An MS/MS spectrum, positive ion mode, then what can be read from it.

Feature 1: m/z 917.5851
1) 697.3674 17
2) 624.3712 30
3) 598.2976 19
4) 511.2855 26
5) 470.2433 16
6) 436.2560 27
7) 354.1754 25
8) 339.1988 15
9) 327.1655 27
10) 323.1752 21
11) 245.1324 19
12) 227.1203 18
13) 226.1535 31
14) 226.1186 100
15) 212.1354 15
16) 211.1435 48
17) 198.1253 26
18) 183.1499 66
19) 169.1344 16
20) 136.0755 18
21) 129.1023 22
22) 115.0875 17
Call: By mass alone: 169.1344 C9H17N2O+, 129.1023 C6H13N2O+. Observed at 4.9 min.

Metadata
Sample origin: Homo sapiens
Instrument: maXis
Study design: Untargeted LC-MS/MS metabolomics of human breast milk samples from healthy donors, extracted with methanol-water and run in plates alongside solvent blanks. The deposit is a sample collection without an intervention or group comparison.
This injection: material: breast milk; extract: methanol-water (4:1); clinical group: healthy; method: positive ESI, C18 RP-UPLC, maXis Impact, 10 uL injection
Keywords: breast milk, GNPS, SEED CMI
Accession: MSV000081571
